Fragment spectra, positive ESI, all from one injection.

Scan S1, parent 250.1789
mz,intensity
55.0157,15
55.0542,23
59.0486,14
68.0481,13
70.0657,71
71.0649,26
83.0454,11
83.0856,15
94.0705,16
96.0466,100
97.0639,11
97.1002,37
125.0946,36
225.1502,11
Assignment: Ion C15H24NO2+, likely [M+H]+ of C15H23NO2; structure open. Class: Organooxygen compounds. Estimated probability 0.71. RT = 128 s.
Ranked candidates for C15H23NO2 [M+H]+: 1-(2,3-dihydro-1H-pyrrol-1-yl)-2-methyldec-8-ene-1,3-dione, CC=CCCCCC(=O)C(C)C(=O)N1C=CCC1 51%; not listed 49%
Peaks: m/z 55.0542 C4H7+ (loss of C11H17NO2); m/z 59.0486 C3H7O+ (loss of C12H17NO); m/z 68.0481 C4H6N+ (loss of C11H18O2); m/z 70.0657 C4H8N+ (loss of C11H16O2); m/z 83.0856 C6H11+ (loss of C9H13NO2); m/z 97.0639 C6H9O+ (loss of C9H15NO); m/z 97.1002 C7H13+ (loss of C8H11NO2); m/z 125.0946 C8H13O+ (loss of C7H11NO)

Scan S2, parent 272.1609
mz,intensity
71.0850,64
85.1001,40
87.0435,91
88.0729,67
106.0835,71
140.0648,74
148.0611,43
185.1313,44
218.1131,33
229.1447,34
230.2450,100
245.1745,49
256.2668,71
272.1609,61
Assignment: Ion formula C15H23NNaO2+; adduct and structure open. This ion alone may not settle the call. Much of the strong signal is not assigned to this ion. RT = 128 s

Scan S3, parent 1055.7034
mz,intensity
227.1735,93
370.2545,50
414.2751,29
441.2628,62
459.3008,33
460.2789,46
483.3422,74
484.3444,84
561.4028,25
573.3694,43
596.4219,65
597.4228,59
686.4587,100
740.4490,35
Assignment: [M+H]+ of C53H95N7O14; a weak lead is CC(C)CCCCCCCCCC(O)CC(=O)NC(CCC(=O)O)C(=O)NC(CC(C)C)C(=O)NC(CC(C)C)C(=O)NC(C(=O)NC(CC(=O)O)C(=O)NC(CC(C)C)C(=O)NC(CC(C)C)C(=O)O)C(C)C or something close to it. What was isolated is the M+1 isotope of that ion. Estimated probability 0.52. RT = 157 s

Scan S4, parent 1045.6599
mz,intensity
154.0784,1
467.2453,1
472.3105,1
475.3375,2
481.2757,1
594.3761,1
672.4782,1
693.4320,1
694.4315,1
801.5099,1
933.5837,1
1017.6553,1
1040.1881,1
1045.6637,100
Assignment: [M+Na]+ of C52H91N7O13; probably Surfactin B, CC(C)CCCCCCCCC1CC(=O)NC(CCC(=O)O)C(=O)NC(CC(C)C)C(=O)NC(CC(C)C)C(=O)NC(C(C)C)C(=O)NC(CC(=O)O)C(=O)NC(CC(C)C)C(=O)NC(CC(C)C)C(=O)O1 or a near isomer. What was isolated is the M+1 isotope of that ion. Estimated probability 0.77. RT = 168 s

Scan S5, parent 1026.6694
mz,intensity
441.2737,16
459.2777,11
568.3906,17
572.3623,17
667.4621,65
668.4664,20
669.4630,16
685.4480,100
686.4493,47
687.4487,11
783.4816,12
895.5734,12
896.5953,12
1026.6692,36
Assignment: [M+H]+ of C51H91N7O14; a weak lead is CC(C)CCCCCCCC(O)CC(=O)NC(CCC(=O)O)C(=O)NC(CC(C)C)C(=O)NC(CC(C)C)C(=O)NC(C(=O)NC(CC(=O)O)C(=O)NC(CC(C)C)C(=O)NC(CC(C)C)C(=O)O)C(C)C or something close to it. A better scan would help confirm this. Estimated probability 0.51. RT = 148 s.
Ranked candidates for C51H91N7O14 [M+H]+: CC(C)CCCCCCCC(O)CC(=O)NC(CCC(=O)O)C(=O)NC(CC(C)C)C(=O)NC(CC(C)C)C(=O)NC(C(=O)NC(CC(=O)O)C(=O)NC(CC(C)C)C(=O)NC(CC(C)C)C(=O)O)C(C)C 28%; not listed 72%

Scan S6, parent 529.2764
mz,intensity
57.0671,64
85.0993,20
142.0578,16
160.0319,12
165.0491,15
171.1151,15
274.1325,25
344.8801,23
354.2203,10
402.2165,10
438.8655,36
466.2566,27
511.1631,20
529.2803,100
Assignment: Low-mass fragments fit 85.0993 C6H13+. RT = 137 s

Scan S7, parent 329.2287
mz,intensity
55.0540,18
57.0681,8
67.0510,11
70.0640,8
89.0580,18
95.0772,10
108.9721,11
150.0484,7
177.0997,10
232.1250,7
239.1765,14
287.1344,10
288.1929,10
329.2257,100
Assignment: Low-mass fragments fit 89.0580 C4H9O2+, 70.0640 C4H8N+, 57.0681 C4H9+, 55.0540 C4H7+. Often a marker: 89.0580 (polyethylene glycol unit), 70.0640 (proline immonium); isomers are possible. RT = 103 s

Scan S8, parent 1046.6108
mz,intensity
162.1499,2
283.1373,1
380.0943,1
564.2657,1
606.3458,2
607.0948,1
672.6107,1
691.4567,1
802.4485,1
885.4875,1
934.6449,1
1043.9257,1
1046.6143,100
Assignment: [M+K]+ of C51H89N7O13; a weak lead is CCC(C)CCCCCCC1CC(=O)NC(CCC(=O)O)C(=O)NC(CC(C)C)C(=O)NC(CC(C)C)C(=O)NC(C(C)C)C(=O)NC(CC(=O)O)C(=O)NC(CC(C)C)C(=O)NC(CC(C)C)C(=O)O1 or something close to it. This ion alone may not settle the call. Estimated probability 0.50. RT = 163 s.
Peaks: m/z 162.1499 C8H20NO2+; m/z 1046.6143 C51H89KN7O13+ (precursor)

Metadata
Sample origin: Antarctic bacteria
MS platform: Agilent QTOF
Treatment: sodium nitroprusside (SNP)
Medium: IMA
Data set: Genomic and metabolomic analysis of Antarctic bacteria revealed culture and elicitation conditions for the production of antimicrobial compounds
Tags: Metabolome, Antarctic, Bacteria
